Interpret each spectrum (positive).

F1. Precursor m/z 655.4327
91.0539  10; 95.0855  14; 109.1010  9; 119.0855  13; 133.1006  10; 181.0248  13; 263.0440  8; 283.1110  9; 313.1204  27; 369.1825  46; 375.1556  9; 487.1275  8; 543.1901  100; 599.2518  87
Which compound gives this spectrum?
Low-mass fragments fit 133.1006 C10H13+, 119.0855 C9H11+, 109.1010 C8H13+, 95.0855 C7H11+, 91.0539 C7H7+. RT 768 s.

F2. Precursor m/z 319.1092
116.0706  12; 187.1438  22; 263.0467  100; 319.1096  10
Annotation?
Precursor loses C4H8 to 263.0467. Low-mass fragments fit 116.0706 C5H10NO2+. RT 785 s.

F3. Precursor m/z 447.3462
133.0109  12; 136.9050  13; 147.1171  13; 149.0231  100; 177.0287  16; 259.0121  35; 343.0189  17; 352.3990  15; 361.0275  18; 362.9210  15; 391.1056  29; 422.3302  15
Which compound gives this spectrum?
[M+H]+ of C28H46O4; a weak lead is Didecyl phthalate, CCCCCCCCCCOC(=O)c1ccccc1C(=O)OCCCCCCCCCC or something close to it. RT 793 s.

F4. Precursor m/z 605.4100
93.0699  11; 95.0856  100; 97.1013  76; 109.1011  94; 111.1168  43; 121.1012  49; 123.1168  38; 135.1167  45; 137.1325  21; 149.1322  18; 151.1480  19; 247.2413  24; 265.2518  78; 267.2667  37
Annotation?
Low-mass fragments fit 151.1480 C11H19+, 149.1322 C11H17+, 137.1325 C10H17+, 135.1167 C10H15+, 123.1168 C9H15+, 121.1012 C9H13+, 111.1168 C8H15+, 109.1011 C8H13+, 97.1013 C7H13+, 95.0856 C7H11+, 93.0699 C7H9+. RT 810 s.

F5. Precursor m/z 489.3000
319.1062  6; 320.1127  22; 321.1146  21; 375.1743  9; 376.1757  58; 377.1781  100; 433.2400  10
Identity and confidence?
Precursor loses C4H8 to 433.2400. RT 835 s.

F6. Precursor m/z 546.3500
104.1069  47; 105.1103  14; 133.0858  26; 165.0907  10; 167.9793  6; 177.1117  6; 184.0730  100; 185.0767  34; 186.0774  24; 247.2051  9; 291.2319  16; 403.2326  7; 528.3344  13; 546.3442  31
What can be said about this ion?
Low-mass fragments fit 104.1069 C5H14NO+. RT 885 s.

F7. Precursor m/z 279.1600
95.0856  9 (C7H11+); 109.1013  8 (C8H13+); 121.1007  10 (C9H13+); 123.0803  8 (C8H11O+); 123.1170  11 (C9H15+); 135.1163  7 (C10H15+); 137.0966  8 (C9H13O+); 149.0232  100 (C8H5O3+); 169.0486  5 (C8H9O4+); 207.0468  5; 243.2094  10; 261.2202  11; 269.7884  5
What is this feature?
Likely formula C16H22O4 ([M+H]+, ion C16H23O4+). Class: Benzene and substituted derivatives. RT 912 s.
Ranked candidates for C16H22O4 [M+H]+: Dibutyl phthalate, CCCCOC(=O)c1ccccc1C(=O)OCCCC 0.30 | Diisobutyl phthalate, CC(C)COC(=O)c1ccccc1C(=O)OCC(C)C 0.07 | MEHP, CCCCC(CC)COC(=O)c1ccccc1C(=O)O 0.05 | not listed 0.58

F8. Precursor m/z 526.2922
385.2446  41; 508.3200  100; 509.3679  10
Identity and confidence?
Composition C27H45NO7P+; not identified further. A better scan would help confirm this. Some main peaks are unassigned, so the spectrum may be mixed. RT 917 s.

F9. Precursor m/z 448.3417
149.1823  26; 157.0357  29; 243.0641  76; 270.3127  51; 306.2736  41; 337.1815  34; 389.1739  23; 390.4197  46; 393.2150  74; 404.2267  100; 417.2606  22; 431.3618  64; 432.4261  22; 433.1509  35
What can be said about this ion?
Tentative composition C27H46NO4+. Some main peaks are unassigned, so the spectrum may be mixed. RT 928 s.

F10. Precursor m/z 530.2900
359.1855  12 (C17H30NO5P+•); 389.2217  100 (C22H31NO5+•); 389.8994  4; 485.3589  61
Best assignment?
Likely formula C26H44NO8P ([M+H]+, ion C26H45NO8P+). Class: Glycerophospholipids. A better scan would help confirm this. RT 937 s.
Ranked candidates for C26H44NO8P [M+H]+: CCCCCC=CCC=CCC=CCC=CCCCC(=O)OCC(COP(=O)(O)OCCN)OC=O (in silico) 0.06 | CCCCCC=CCC=CCC=CCC=CCCCC(=O)OC(COC=O)COP(=O)(O)OCCN (in silico) 0.05 | not listed 0.89

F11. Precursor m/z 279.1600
95.0859  10 (C7H11+); 109.1019  13 (C8H13+); 121.1016  10 (C9H13+); 123.1169  12 (C9H15+); 149.0233  100 (C8H5O3+); 223.1671  6; 243.2113  8; 244.2988  6; 261.2198  18; 264.0994  6
Annotation?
Likely formula C16H22O4 ([M+H]+, ion C16H23O4+). Class: Benzene and substituted derivatives. RT 974 s.
Ranked candidates for C16H22O4 [M+H]+: Dibutyl phthalate, CCCCOC(=O)c1ccccc1C(=O)OCCCC 0.30 | Diisobutyl phthalate, CC(C)COC(=O)c1ccccc1C(=O)OCC(C)C 0.07 | MEHP, CCCCC(CC)COC(=O)c1ccccc1C(=O)O 0.05 | not listed 0.58

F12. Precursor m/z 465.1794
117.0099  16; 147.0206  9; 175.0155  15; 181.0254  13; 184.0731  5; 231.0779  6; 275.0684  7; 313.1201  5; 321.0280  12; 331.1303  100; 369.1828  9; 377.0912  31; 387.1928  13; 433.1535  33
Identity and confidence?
Precursor loses CH4O to 433.1535. Candidate ion formulas, none certain: C20H35O8P2+ (98% of fragment height). The first would be C20H34O8P2 as [M+H]+. If C20H35O8P2+: fragment formulas: 433.1535 C19H31O7P2+, 377.0912 C15H23O7P2+, 369.1828 C19H30O5P+, 321.0280 C11H15O7P2+, 313.1201 C15H22O5P+, 231.0779 C10H16O4P+, 181.0254 C5H10O5P+, 175.0155 C6H8O4P+, 147.0206 C5H8O3P+. RT 997 s.

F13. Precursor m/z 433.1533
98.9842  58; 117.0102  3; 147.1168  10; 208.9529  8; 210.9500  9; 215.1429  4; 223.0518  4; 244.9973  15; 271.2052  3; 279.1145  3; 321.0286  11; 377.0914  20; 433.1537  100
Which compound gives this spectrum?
Precursor loses C4H8 to 377.0914. Low-mass fragments fit 147.1168 C11H15+. RT 1013 s.

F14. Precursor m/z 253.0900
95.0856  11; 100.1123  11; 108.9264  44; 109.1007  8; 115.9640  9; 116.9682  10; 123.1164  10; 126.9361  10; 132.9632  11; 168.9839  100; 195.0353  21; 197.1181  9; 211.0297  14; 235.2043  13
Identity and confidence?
Low-mass fragments fit 123.1164 C9H15+, 109.1007 C8H13+, 95.0856 C7H11+. RT 1032 s.

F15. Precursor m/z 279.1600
109.1014  8 (C8H13+); 121.1009  10 (C9H13+); 123.1176  11 (C9H15+); 149.0233  100 (C8H5O3+); 233.2248  6; 261.2199  14; 262.2228  5
What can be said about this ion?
Likely formula C16H22O4 ([M+H]+, ion C16H23O4+). RT 1038 s.
Ranked candidates for C16H22O4 [M+H]+: Dibutyl phthalate, CCCCOC(=O)c1ccccc1C(=O)OCCCC 0.30 | Diisobutyl phthalate, CC(C)COC(=O)c1ccccc1C(=O)OCC(C)C 0.07 | MEHP, CCCCC(CC)COC(=O)c1ccccc1C(=O)O 0.05 | not listed 0.58

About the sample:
Sample origin: Mus musculus
Mass spectrometer: LTQ Orbitrap Velos
Run details: method: lipidomics LC-MS/MS positive mode, LTQ Orbitrap Velos; material: lung; time: 1 days
Data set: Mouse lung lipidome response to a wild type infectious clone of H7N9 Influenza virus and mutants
